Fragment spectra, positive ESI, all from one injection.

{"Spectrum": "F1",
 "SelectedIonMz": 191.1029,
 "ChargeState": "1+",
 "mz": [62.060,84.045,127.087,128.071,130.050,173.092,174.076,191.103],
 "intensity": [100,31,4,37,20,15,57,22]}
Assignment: [M+H]+ of C7H14N2O4; best candidate, uncertain: n5-(2-hydroxyethyl)-l-glutamine, NC(CCC(=O)NCCO)C(=O)O. Likely class: Carboxylic acids and derivatives. Elutes at 8.6 min. Energy setting: 30.
Possible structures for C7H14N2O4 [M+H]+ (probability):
0.65 n5-(2-hydroxyethyl)-l-glutamine, NC(CCC(=O)NCCO)C(=O)O
0.12 2-amino-5-(2-aminoethoxy)-5-oxopentanoic acid, NCCOC(=O)CCC(N)C(=O)O
0.23 none of these
Fragment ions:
191.103 C7H15N2O4+ precursor
174.076 C7H12NO4+ (NH3 lost)
173.092 C7H13N2O3+ (H2O lost)
130.050 C5H8NO3+ (C2H7NO lost)
128.071 C6H10NO2+ (CH5NO2 lost)
84.045 C4H6NO+ (C3H9NO3 lost)
62.060 C2H8NO+ (C5H7NO3 lost)

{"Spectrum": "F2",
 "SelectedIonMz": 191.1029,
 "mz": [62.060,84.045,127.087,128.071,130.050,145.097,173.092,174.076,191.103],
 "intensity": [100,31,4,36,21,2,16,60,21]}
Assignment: [M+H]+ of C7H14N2O4; best candidate, uncertain: n5-(2-hydroxyethyl)-l-glutamine, NC(CCC(=O)NCCO)C(=O)O. Likely class: Carboxylic acids and derivatives. Elutes at 8.7 min. Energy setting: 30.
Possible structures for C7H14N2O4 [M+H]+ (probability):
0.65 n5-(2-hydroxyethyl)-l-glutamine, NC(CCC(=O)NCCO)C(=O)O
0.12 2-amino-5-(2-aminoethoxy)-5-oxopentanoic acid, NCCOC(=O)CCC(N)C(=O)O
0.23 none of these
Fragment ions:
191.103 C7H15N2O4+ precursor
174.076 C7H12NO4+ (NH3 lost)
173.092 C7H13N2O3+ (H2O lost)
130.050 C5H8NO3+ (C2H7NO lost)
128.071 C6H10NO2+ (CH5NO2 lost)
84.045 C4H6NO+ (C3H9NO3 lost)
62.060 C2H8NO+ (C5H7NO3 lost)

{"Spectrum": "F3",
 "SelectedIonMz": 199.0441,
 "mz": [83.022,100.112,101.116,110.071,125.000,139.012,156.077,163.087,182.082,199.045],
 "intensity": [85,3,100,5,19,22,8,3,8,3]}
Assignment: The ion is C4H8N4NaO4+. Elutes at 8.6 min. Energy setting: 30.

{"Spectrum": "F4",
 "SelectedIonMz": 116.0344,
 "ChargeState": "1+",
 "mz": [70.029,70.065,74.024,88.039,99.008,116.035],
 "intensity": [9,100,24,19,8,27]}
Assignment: The ion is C4H6NO3+. Much of the strong signal is not assigned to this ion. Elutes at 8.7 min. Energy setting: 30.

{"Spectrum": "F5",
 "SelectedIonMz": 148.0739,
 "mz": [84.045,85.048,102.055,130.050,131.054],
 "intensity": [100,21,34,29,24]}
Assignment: By mass alone: 84.045 C4H6NO+. Formula: undetermined. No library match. The spectrum may be mixed. Elutes at 8.6 min. Energy setting: 30.

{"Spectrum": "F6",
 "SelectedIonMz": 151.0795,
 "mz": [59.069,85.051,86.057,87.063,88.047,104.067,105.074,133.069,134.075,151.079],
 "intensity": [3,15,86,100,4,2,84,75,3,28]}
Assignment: Best ion formula, uncertain: C5H12NO4+. What was isolated is the M+1 isotope of that ion. Elutes at 8.7 min. Energy setting: 30.

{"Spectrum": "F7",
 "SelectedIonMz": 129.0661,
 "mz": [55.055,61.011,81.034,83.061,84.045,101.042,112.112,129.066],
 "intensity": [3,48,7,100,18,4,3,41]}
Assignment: Likely formula C5H8N2O2 ([M+H]+, ion C5H9N2O2+). Likely class: Carboxylic acids and derivatives. Elutes at 8.7 min. Energy setting: 30.
Possible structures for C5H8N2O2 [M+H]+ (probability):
0.13 2-Amino-4-cyanobutanoic acid, N#CCCC(N)C(=O)O
0.10 5-amino-3,4-dihydro-2H-pyrrole-2-carboxylic acid, NC1=NC(C(=O)O)CC1
0.07 N=C1CNC(C(=O)O)C1 (in silico)
0.70 none of these
Fragment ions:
129.066 C5H9N2O2+ precursor
84.045 C4H6NO+ (CH3NO lost)
83.061 C4H7N2+ (CH2O2 lost)

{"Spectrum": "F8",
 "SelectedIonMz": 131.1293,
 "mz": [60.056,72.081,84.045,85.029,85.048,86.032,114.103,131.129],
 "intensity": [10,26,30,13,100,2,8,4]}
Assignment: The ion is C5H15N4+. Much of the strong signal is not assigned to this ion. The spectrum may be mixed. Elutes at 8.7 min. Energy setting: 30.

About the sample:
Organism: Arabidopsis thaliana
Mass spectrometer: Thermo Q Exactive HF hybrid Orbitrap
Material: plant tissue
Method: HILIC amide, positive mode
Data set: Arabidopsis Nit1 knockout metabolomics
